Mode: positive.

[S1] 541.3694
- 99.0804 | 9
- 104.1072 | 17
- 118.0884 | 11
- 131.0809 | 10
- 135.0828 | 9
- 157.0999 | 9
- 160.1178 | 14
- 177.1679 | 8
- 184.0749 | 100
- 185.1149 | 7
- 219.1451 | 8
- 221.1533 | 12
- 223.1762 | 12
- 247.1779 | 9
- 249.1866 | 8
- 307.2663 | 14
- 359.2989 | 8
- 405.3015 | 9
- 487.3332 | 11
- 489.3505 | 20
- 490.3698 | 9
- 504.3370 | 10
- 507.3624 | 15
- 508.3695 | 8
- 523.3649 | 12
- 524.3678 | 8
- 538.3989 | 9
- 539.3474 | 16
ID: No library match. No confident formula. By mass alone: 131.0809 C5H11N2O2+, 118.0884 C5H12NO2+, 104.1072 C5H14NO+. RT 443 s.

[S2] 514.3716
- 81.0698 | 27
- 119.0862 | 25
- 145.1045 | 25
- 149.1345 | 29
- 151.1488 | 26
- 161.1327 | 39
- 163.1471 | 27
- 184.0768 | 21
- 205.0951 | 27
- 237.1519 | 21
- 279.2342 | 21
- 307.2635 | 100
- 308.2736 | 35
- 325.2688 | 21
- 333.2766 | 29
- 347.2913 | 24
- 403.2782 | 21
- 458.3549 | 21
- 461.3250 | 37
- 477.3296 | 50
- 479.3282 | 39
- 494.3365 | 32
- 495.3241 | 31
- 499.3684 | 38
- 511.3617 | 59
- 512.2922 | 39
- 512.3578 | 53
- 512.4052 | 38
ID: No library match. No confident formula. By mass alone: 149.1345 C11H17+, 119.0862 C9H11+. RT 444 s.

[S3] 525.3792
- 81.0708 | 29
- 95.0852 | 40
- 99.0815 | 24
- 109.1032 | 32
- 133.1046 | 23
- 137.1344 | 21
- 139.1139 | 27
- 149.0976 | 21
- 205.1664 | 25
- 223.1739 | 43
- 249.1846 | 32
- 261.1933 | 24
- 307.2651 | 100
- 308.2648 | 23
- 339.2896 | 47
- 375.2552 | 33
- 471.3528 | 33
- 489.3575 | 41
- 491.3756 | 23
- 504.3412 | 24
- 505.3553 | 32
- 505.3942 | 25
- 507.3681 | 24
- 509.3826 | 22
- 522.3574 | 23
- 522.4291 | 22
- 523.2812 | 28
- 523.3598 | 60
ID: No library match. No confident formula. Losses from the precursor: H2O to 507.3681, 2 H2O to 489.3575. By mass alone: 139.1139 C9H15O+, 137.1344 C10H17+, 109.1032 C8H13+, 81.0708 C6H9+. RT 449 s.

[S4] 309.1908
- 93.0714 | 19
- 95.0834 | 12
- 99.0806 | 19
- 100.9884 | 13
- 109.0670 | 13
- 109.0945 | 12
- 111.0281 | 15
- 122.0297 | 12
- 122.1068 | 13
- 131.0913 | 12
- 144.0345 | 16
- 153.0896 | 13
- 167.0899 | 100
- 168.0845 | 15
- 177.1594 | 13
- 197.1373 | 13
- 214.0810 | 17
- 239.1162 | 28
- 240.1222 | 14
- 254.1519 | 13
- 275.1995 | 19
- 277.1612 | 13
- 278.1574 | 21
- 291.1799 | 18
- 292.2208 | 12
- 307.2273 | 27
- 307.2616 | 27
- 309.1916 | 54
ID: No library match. Ranked ion formulas (unconfirmed): C18H29O2S+ (score 0.10, explains 43%). Losses from the precursor: H2O to 291.1799. By mass alone: 109.0670 C7H9O+, 93.0714 C7H9+. RT 459 s.

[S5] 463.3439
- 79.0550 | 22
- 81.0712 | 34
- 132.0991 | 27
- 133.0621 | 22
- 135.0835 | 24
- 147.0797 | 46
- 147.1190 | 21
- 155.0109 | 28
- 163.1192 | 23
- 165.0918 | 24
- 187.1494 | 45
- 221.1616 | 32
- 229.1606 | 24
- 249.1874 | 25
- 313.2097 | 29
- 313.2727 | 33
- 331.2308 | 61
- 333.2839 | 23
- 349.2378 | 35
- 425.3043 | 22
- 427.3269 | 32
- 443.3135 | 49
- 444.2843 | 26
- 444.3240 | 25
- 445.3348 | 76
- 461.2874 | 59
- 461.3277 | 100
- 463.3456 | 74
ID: Best ion formula, uncertain: C28H47O5+. Confidence 0.81. RT 462 s.
Peak formulas, by exact mass: 463.3456 precursor; 445.3348 C28H45O4+; 427.3269 C28H43O3+; 349.2378 C21H33O4+; 333.2839 C22H37O2+; 331.2308 C21H31O3+; 313.2727 C19H37O3+; 249.1874 C16H25O2+; 229.1606 C16H21O+; 187.1494 C14H19+; 165.0918 C10H13O2+; 147.1190 C11H15+; 147.0797 C10H11O+; 81.0712 C6H9+; 79.0550 C6H7+

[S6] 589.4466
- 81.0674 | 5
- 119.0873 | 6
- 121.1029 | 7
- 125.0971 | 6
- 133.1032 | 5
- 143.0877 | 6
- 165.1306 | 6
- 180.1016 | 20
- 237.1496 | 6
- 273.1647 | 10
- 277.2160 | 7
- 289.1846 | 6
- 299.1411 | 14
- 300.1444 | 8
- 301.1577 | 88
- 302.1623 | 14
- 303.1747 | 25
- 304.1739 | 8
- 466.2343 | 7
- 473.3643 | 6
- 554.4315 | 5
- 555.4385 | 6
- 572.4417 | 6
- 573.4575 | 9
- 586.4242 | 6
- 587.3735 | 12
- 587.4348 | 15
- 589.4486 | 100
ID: A weak lead: FA 18:3;O, C18H30O3, [2M+H]+. This ion alone may not settle the call. Confidence 0.62. RT 475 s.
Peak formulas, by exact mass: 589.4486 precursor; 473.3643 C30H49O4+; 303.1747 C22H23O+; 301.1577 C22H21O+; 277.2160 C18H29O2+; 273.1647 C21H21+; 237.1496 C14H21O3+; 143.0877 C11H11+; 133.1032 C10H13+; 125.0971 C8H13O+; 121.1029 C9H13+; 119.0873 C9H11+

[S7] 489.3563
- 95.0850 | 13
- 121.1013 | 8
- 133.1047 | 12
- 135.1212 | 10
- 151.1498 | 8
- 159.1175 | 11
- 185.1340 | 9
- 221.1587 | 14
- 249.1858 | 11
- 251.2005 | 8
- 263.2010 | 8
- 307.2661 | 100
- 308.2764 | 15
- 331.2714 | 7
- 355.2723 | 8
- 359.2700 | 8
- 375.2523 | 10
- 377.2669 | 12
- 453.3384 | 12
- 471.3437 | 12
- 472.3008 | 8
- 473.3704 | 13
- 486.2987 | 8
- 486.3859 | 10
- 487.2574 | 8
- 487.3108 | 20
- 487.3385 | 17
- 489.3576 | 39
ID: Best ion formula, uncertain: C30H49O5+. This scan alone may not settle the call. Confidence 0.84. RT 481 s.
Peak formulas, by exact mass: 489.3576 precursor; 453.3384 C30H45O3+; 375.2523 C23H35O4+; 307.2661 C20H35O2+; 263.2010 C17H27O2+; 251.2005 C16H27O2+; 249.1858 C16H25O2+; 185.1340 C14H17+; 159.1175 C12H15+; 151.1498 C11H19+; 121.1013 C9H13+; 95.0850 C7H11+

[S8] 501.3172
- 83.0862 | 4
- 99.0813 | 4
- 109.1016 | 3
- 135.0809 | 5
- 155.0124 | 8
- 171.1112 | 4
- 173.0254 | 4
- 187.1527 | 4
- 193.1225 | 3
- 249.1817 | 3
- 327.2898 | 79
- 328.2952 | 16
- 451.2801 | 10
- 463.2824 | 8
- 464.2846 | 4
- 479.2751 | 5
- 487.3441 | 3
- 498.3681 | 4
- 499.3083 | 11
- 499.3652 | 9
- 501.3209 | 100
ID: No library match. Ranked ion formulas (unconfirmed): C29H45N2O3S+ (score 0.08, explains 70%). RT 492 s.

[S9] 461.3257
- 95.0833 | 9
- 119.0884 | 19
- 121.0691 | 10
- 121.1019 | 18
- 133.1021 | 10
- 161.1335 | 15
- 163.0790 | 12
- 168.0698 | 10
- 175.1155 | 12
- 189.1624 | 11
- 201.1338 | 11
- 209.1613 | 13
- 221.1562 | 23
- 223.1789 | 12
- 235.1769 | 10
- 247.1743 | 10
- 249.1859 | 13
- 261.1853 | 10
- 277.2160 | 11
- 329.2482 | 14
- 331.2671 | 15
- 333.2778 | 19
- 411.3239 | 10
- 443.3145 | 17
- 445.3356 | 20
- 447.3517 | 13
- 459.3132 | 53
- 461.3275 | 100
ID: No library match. No confident formula. Losses from the precursor: H2O to 443.3145. By mass alone: 161.1335 C12H17+, 133.1021 C10H13+, 121.1019 C9H13+. RT 504 s.

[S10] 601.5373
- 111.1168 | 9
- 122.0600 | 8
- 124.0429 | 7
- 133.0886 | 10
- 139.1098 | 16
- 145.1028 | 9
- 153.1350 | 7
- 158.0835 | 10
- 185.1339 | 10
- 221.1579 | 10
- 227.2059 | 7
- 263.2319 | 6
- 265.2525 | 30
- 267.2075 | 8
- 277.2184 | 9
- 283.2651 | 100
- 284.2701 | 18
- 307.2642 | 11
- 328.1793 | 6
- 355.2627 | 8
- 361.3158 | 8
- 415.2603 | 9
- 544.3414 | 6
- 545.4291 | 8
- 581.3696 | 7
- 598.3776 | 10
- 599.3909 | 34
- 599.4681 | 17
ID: Best ion formula, uncertain: C36H73O6+. This scan alone may not settle the call. Confidence 0.78. RT 511 s.
Peak formulas, by exact mass: 307.2642 C20H35O2+; 283.2651 C18H35O2+; 277.2184 C18H29O2+; 265.2525 C18H33O+; 185.1339 C14H17+; 145.1028 C11H13+; 111.1168 C8H15+

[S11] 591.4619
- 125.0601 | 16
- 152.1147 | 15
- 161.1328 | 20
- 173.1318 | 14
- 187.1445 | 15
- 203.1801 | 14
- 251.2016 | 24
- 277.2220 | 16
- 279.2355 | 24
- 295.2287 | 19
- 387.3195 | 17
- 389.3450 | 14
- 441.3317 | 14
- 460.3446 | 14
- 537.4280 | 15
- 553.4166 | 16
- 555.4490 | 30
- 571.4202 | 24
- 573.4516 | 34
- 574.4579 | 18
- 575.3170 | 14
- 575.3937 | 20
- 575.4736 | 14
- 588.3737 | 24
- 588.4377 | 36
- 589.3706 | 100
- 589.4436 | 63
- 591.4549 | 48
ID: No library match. No confident formula. Losses from the precursor: H2O to 573.4516, 3 H2O to 537.4280. RT 513 s.

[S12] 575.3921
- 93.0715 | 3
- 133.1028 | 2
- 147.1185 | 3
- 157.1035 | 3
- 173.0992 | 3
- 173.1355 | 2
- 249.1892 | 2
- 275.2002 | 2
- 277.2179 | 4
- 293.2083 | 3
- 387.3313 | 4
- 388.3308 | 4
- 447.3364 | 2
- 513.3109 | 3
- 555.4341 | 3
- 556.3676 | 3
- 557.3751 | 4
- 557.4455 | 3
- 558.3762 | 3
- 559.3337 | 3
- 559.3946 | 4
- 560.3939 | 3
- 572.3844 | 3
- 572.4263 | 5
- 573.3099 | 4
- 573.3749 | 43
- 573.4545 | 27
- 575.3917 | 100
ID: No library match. No confident formula. By mass alone: 147.1185 C11H15+, 133.1028 C10H13+, 93.0715 C7H9+. RT 520 s.

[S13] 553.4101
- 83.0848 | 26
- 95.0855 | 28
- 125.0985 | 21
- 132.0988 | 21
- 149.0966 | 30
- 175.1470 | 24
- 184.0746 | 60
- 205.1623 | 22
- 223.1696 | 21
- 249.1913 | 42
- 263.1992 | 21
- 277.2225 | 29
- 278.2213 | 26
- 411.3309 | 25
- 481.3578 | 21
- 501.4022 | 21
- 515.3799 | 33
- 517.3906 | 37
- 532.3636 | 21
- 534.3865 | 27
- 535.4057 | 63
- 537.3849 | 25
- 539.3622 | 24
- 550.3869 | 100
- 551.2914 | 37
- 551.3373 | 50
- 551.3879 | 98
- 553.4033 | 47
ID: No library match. No confident formula. Losses from the precursor: 2 H2O to 517.3906. By mass alone: 83.0848 C6H11+. RT 525 s.

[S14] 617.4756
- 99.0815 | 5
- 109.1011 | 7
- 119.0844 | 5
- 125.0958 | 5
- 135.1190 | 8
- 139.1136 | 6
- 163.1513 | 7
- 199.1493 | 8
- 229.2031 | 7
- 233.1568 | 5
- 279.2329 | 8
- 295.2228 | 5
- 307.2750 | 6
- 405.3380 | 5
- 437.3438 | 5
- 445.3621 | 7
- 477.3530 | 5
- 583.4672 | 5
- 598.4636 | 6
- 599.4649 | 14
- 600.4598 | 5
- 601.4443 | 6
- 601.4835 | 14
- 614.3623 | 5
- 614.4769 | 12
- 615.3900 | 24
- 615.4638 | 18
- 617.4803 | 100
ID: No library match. No confident formula. Losses from the precursor: H2O to 599.4649. By mass alone: 139.1136 C9H15O+, 135.1190 C10H15+. RT 552 s.

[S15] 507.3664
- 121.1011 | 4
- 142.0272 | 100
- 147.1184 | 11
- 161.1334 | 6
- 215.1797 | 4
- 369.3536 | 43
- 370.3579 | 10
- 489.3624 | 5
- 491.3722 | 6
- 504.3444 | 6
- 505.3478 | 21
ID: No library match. No confident formula. By mass alone: 161.1334 C12H17+, 147.1184 C11H15+. RT 560 s.

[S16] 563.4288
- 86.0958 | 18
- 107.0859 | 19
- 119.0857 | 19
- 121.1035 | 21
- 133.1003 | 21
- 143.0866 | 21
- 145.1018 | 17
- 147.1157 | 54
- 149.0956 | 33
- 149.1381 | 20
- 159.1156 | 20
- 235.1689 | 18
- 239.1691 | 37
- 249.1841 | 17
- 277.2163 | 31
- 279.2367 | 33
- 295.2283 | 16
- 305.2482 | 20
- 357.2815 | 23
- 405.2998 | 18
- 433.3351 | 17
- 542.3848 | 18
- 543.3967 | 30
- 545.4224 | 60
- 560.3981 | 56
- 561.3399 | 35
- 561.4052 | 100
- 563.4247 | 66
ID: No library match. No confident formula. Losses from the precursor: H2O to 545.4224. By mass alone: 143.0866 C11H11+, 86.0958 C5H12N+. RT 561 s.

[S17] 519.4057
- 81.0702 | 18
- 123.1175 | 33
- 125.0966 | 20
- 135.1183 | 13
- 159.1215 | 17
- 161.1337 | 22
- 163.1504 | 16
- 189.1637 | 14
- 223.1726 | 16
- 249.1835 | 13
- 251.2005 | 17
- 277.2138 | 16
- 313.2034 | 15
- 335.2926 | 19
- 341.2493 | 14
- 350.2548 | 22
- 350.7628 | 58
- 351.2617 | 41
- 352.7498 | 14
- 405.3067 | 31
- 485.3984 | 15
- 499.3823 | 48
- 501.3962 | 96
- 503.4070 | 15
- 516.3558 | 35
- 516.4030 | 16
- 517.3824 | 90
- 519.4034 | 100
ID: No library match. No confident formula. Losses from the precursor: H2O to 501.3962. By mass alone: 163.1504 C12H19+, 161.1337 C12H17+, 135.1183 C10H15+, 123.1175 C9H15+. RT 575 s.

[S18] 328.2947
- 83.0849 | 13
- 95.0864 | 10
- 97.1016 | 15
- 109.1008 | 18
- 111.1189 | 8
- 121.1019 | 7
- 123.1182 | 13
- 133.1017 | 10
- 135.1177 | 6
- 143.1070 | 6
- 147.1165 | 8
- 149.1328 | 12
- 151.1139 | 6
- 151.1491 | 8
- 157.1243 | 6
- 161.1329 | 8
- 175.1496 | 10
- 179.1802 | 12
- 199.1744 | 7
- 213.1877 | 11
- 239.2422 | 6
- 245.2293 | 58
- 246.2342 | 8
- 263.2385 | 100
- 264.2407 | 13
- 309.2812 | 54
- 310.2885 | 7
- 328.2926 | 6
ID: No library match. No confident formula. By mass alone: 157.1243 C9H17O2+, 151.1491 C11H19+, 123.1182 C9H15+, 121.1019 C9H13+, 111.1189 C8H15+, 97.1016 C7H13+, 95.0864 C7H11+, 83.0849 C6H11+. RT 586 s.

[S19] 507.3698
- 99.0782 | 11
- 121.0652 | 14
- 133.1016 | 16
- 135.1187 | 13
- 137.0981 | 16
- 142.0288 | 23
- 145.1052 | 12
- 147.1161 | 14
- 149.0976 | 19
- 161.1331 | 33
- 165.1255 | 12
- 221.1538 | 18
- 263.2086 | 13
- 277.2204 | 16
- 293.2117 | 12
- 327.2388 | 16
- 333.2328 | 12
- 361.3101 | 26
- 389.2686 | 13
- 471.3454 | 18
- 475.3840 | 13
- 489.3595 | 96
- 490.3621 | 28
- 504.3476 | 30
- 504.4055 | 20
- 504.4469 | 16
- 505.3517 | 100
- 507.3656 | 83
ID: Best ion formula, uncertain: C30H51O6+. RT 597 s.

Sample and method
Sample origin: Mus musculus
Mass spectrometer: maXis
Study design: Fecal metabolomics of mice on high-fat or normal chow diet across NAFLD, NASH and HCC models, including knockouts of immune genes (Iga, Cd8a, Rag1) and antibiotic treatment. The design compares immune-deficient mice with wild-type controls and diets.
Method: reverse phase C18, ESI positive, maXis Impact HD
Extract: ethanol-water (9:1)
Health: obese, CD8KO
Antibiotics: none
Treatment: high-fat diet
Time: 6 months
Genotype: Cd8a knockout
Strain: C57Bl/6
Material: feces
Study: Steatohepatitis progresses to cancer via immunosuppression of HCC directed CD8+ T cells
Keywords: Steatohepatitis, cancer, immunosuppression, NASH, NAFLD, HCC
